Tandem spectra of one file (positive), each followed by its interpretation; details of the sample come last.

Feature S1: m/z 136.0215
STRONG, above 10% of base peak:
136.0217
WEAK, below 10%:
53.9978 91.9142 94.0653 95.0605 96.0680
Best ion formula, uncertain: C7H6NS+. RT 8.9 min.

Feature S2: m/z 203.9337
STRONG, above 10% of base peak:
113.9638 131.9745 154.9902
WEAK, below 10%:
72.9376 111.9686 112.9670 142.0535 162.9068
Reads as inorganic or metal-containing ion. (p = 0.80). RT 8.9 min.

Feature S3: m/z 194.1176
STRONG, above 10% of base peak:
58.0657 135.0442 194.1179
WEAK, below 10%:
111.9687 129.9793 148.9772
Ion formula C11H16NO2+; adduct and structure open. A better scan would help confirm this. (p = 0.97). RT 8.9 min.
Peak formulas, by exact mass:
58.0657 C3H8N+
135.0442 C8H7O2+ (C3H9N lost)
194.1179 C11H16NO2+ precursor
Structure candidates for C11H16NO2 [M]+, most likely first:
(4-carboxyphenyl)methyl-trimethylazanium, C[N+](C)(C)Cc1ccc(C(=O)O)cc1 (0.47)
none of these (0.53)

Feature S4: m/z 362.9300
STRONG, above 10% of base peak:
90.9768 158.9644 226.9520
Likely salt cluster ion: C2H9O10SNa6+. (p = 0.97). RT 8.9 min.

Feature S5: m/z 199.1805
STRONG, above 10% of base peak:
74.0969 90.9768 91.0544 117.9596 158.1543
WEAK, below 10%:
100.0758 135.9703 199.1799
Best ion formula, uncertain: C11H23N2O+. Some main peaks are unassigned, so the spectrum may be mixed. RT 8.9 min.

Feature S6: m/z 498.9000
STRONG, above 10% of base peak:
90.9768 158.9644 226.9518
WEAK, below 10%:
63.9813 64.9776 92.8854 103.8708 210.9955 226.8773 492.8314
Likely salt cluster ion: C7H3O10F6Na6+. (p = 0.96). RT 9.0 min.

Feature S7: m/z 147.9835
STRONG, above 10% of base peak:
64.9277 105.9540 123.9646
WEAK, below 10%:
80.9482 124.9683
Reads as inorganic or metal-containing ion. (p = 0.80). RT 9.0 min.

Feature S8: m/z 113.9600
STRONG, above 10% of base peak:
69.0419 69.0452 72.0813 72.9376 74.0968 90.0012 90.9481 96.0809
Reads as inorganic or metal-containing ion. A better scan would help confirm this. (p = 0.77). RT 9.0 min.

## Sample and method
Sample origin: Rattus norvegicus
Mass spectrometer: Q Exactive
Study design: Fecal metabolomics of rats on a control or prebiotic diet, housed under normal light-dark cycles (NLD) or chronic disruption of rhythms (CDR), with sleep disruption (SD) or home cage (HC) conditions. The study asks how diet and circadian disruption change the gut metabolome.
Preparation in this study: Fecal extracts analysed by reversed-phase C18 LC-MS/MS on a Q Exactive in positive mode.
Setting: normal light-dark cycle
Material: feces
Treatment: prebiotic diet
Study: ONR Primary - Rat - fecal
Accession: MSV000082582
